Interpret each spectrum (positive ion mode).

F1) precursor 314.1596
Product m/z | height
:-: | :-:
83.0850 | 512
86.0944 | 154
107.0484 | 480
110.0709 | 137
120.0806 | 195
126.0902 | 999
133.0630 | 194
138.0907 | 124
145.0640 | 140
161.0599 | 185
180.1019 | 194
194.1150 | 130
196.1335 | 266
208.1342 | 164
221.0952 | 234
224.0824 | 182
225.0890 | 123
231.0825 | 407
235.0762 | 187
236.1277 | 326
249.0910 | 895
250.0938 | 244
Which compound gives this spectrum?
Small ions: 83.0850 C6H11+. Eluted at 3.3 min.

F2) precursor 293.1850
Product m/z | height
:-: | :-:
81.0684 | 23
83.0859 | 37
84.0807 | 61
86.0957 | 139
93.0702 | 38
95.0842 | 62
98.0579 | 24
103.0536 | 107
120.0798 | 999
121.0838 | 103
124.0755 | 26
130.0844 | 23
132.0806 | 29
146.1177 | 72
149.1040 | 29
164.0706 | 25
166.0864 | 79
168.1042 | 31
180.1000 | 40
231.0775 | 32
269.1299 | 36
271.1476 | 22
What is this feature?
Ion C16H25N2O3+, likely [M+H]+ of C16H24N2O3; structure open. Likely class: Carboxylic acids and derivatives. (p = 0.83). Eluted at 3.3 min.
Peak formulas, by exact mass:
  180.1000: C10H14NO2+
  166.0864: C9H12NO2+
  146.1177: C7H16NO2+
  103.0536: C8H7+
  95.0842: C7H11+
  86.0957: C5H12N+
  84.0807: C5H10N+
Candidates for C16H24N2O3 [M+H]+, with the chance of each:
  COC(=O)C(Cc1ccccc1)NC(=O)C(N)CC(C)C, p=0.06
  2-(7-aminoheptanoylamino)-3-phenylpropanoic acid, NCCCCCCC(=O)NC(Cc1ccccc1)C(=O)O, p=0.04
  COC(=O)C(CC(C)C)NC(=O)C(N)Cc1ccccc1, p=0.04
  something else, p=0.86

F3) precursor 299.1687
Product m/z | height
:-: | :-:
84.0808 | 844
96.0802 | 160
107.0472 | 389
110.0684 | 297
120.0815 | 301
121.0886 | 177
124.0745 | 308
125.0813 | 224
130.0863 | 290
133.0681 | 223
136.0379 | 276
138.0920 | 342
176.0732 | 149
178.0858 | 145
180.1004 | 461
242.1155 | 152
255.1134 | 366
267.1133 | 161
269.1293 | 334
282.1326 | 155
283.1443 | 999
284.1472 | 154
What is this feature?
Small ions: 130.0863 C6H12NO2+, 96.0802 C6H10N+, 84.0808 C5H10N+. Often a marker: 84.0808 (lysine or pipecolate immonium); isomers are possible. Eluted at 3.3 min.

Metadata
Organism: Homo sapiens
Acquired on: maXis
Preparation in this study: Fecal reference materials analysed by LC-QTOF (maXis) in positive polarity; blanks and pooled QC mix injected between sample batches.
Study design: NIST research grade test materials of homogenized human fecal material from vegan and omnivore donors, in lyophilized and aqueous forms, were analysed by LC-MS in positive mode. Each sample was run in triplicate injections alongside blanks and pooled QC mixes.
Material: homogenized human fecal material
Method: positive polarity, maXis Q-TOF
Title: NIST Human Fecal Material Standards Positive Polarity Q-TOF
